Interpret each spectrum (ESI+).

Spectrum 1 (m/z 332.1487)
strong (>30%): 149.060 [C9H9O2+ (C9H13NO3 lost)] 177.087
medium (5-30%): 150.062 178.092 314.258 277.219 218.117 [C13H16NO2+ (C5H6O3 lost)] 177.021 297.223 271.054 330.164 209.081 [C11H13O4+ (C7H9NO lost)] 277.197 330.228 286.102 239.172 315.236 175.154 195.102 [C11H15O3+ (C7H7NO2 lost)] 180.150 295.204 203.091 [C9H15O5+ (C9H7N lost)] 175.016 201.109 279.215 268.145 273.102 312.230 330.267 123.111 267.185 130.077 141.096 216.124 [C10H18NO4+ (C8H4O lost)] 307.082 173.136
What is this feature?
Best ion formula, uncertain: C18H22NO5+. It comes off at 4.3 min.

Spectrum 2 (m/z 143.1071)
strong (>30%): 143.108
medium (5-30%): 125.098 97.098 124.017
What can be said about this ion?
C8H15O2+; most likely C8H14O2 as [M+H]+. No structure assigned. It comes off at 4.4 min.

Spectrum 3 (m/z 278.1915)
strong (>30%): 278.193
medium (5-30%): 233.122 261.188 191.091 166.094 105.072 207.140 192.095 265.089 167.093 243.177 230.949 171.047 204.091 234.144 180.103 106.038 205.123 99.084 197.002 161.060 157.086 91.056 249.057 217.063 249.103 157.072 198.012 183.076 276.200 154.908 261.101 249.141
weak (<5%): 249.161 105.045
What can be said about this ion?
Best ion formula, uncertain: C20H24N+. A better scan would help confirm this. It comes off at 4.3 min.

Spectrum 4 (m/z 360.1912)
strong (>30%): 163.073 [C5H11N2O4+ (C14H15N lost)]
medium (5-30%): 105.031 [C2H5N2O3+] 340.250 341.206 137.093 [C4H13N2O3+] 186.093 [C12H12NO+ (C7H14N2O3 lost)] 343.265 325.224 85.025 115.081 293.182 341.140 344.136 318.133 260.172 187.104 211.144 [C11H19N2O2+ (C8H7NO2 lost)] 125.094 147.067 164.084 358.198 191.088 163.036 183.139 [C11H19O2+ (C8H7N3O2 lost)] 224.119 [C14H14N3+ (C5H12O4 lost)] 179.066 321.200 325.197 207.086 225.143 210.093 [C14H12NO+ (C5H14N2O3 lost)] 331.049 358.178
weak (<5%): 343.205 219.090 183.095
Which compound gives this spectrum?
Best ion formula, uncertain: C19H26N3O4+. The call may need more than this one scan. It comes off at 4.3 min.
Ranked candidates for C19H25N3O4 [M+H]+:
  Phe-Pro-Pro, NC(Cc1ccccc1)C(=O)N1CCCC1C(=O)N1CCCC1C(=O)O, p=0.41
  not listed, p=0.59

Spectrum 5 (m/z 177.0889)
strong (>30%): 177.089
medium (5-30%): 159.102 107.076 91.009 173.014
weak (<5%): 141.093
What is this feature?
Best ion formula, uncertain: C9H14NaO2+. A better scan would help confirm this. It comes off at 4.3 min.

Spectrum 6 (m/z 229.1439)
strong (>30%): 211.134 [C12H19O3+ (H2O lost)]
medium (5-30%): 193.124 [C12H17O2+ (2 H2O lost)] 211.038 212.135 105.070 [C8H9+ (C4H12O4 lost)] 185.082 [C9H13O4+ (C3H8 lost)] 96.048 127.102 101.067 166.133 212.083 210.114 91.051 155.046 193.060 210.142 165.104 210.161
weak (<5%): 95.049 [C6H7O+ (C6H14O3 lost)] 101.096 [C6H13O+ (C6H8O3 lost)] 149.064 183.121 175.118 195.062 204.024
Which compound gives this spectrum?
C12H21O4+; most likely C12H20O4 as [M+H]+. No structure assigned. A better scan would help confirm this. It comes off at 4.4 min.

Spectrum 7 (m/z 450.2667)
strong (>30%): 415.238 227.126 [C12H19O4+] 245.125
medium (5-30%): 293.179 161.131 [C12H17+] 244.116 [C11H18NO5+] 123.039 171.101 [C9H15O3+] 332.243 [C17H34NO5+ (C4H6O4 lost)] 125.107 249.042 187.113 [C13H15O+] 303.194 [C19H27O3+ (C2H13NO6 lost)] 181.127 279.072 [C10H15O9+ (C11H25N lost)] 285.210 333.159 424.156 197.122 307.159 358.179 237.100 189.070 [C15H9+] 277.184 93.069 [C7H9+] 209.083 233.080 [C13H13O4+] 447.143 223.133 [C13H19O3+] 239.077 [C8H15O8+] 263.070 343.113 395.227 [C18H35O9+ (C3H5N lost)] 227.026 233.123 241.120 [C16H17O2+]
Identity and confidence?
Ion formula C21H40NO9+; adduct and structure open. A better scan would help confirm this. It comes off at 4.4 min.

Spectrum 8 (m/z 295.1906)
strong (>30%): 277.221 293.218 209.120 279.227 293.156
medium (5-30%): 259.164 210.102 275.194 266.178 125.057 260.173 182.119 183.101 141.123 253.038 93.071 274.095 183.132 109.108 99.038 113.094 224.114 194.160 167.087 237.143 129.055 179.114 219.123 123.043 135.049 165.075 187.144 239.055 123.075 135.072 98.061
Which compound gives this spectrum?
By mass alone: 93.071 C7H9+. No formula scored well. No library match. It comes off at 4.4 min.

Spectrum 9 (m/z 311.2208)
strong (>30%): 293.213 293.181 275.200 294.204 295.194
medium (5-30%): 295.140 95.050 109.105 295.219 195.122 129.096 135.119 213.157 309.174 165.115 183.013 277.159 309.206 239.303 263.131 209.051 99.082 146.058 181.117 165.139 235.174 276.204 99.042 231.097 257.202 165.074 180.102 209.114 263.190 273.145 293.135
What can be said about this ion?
Precursor loses H2O to 293.213, 2 H2O to 275.200. By mass alone: 165.139 C10H17N2+, 135.119 C10H15+, 99.082 C6H11O+. No formula scored well. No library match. It comes off at 4.4 min.

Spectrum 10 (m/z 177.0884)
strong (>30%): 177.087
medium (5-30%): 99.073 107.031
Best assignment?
Best ion formula, uncertain: C9H14NaO2+. A better scan would help confirm this. It comes off at 4.3 min.

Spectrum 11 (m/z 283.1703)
strong (>30%): 107.048 [C7H7O+ (C12H16O lost)] 283.168 [C19H23O2+ precursor] 189.126 [C13H17O+ (C6H6O lost)]
medium (5-30%): 108.055 147.125 265.174 175.106 133.060 181.162 116.021 151.107 281.112 133.042 157.096 197.121 267.160 235.171 123.074 264.225 121.109 166.089 177.168 157.071 266.172 163.158 249.188 251.964 265.251 191.092 213.189
weak (<5%): 205.130 264.167 109.106 147.082 [C10H11O+ (C9H12O lost)] 189.061 161.130
Which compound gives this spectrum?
Best ion formula, uncertain: C19H23O2+. It comes off at 4.3 min.

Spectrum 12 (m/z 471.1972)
strong (>30%): 261.114 [C15H17O4+] 233.077 [C11H14NaO4+] 471.197 [C24H32NaO8+ precursor] 469.272
medium (5-30%): 227.119 245.066 263.077 469.238 262.088 283.109 [C21H15O+ (C3H17NaO7 lost)] 283.173 [C12H27O7+ (C12H5NaO lost)] 259.059 283.138 [C11H23O8+ (C13H9Na lost)] 311.996 191.112 337.235 111.049 249.067 438.303 175.038 335.173 [C15H27O8+ (C9H5Na lost)] 111.083 453.249 125.097 [C8H13O+] 435.318 239.086 307.154 455.260 231.092 123.072 293.180 145.106 189.102 337.103 [C18H18NaO5+ (C6H14O3 lost)] 262.222 407.182 [C23H28NaO5+ (CH2O2 + H2O lost)]
What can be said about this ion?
C24H32NaO8+; most likely C24H32O8 as [M+Na]+. No structure assigned. A better scan would help confirm this. It comes off at 4.4 min.

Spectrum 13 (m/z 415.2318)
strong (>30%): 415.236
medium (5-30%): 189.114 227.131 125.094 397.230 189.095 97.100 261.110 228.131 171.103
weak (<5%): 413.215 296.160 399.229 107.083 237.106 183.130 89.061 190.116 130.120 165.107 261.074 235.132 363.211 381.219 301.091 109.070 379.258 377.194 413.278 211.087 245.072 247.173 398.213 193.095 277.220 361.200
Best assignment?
Ion formula C21H35O8+; adduct and structure open. This ion alone may not settle the call. It comes off at 4.3 min.

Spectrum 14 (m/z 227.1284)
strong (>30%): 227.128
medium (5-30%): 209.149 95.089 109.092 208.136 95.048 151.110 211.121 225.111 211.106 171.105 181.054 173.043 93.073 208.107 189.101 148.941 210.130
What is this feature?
Best ion formula, uncertain: C12H19O4+. A better scan would help confirm this. It comes off at 4.3 min.

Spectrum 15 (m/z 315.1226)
strong (>30%): 149.060 [C9H9O2+ (*CCOC(=O)c1ccccc1)]
medium (5-30%): 105.034 [C7H5O+ benzoyl] 150.063
weak (<5%): 163.080 157.083 295.186 209.066
Which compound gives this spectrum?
Likely Diethylene glycol dibenzoate, O=C(OCCOCCOC(=O)c1ccccc1)c1ccccc1 (C18H18O5, [M+H]+). A better scan would help confirm this. It comes off at 4.4 min.
Ranked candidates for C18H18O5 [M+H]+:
  Diethylene glycol dibenzoate, O=C(OCCOCCOC(=O)c1ccccc1)c1ccccc1, p=0.86
  not listed, p=0.14

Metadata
Sample origin: Homo sapiens
MS platform: maXis
Study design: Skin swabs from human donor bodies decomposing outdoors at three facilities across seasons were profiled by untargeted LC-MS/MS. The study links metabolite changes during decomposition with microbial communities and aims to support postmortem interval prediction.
Material: skin swab
Method: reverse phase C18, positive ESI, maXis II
Treatment: decomposition of donor body outdoors
Extract: 80% methanol
Clinical group: deceased
Title: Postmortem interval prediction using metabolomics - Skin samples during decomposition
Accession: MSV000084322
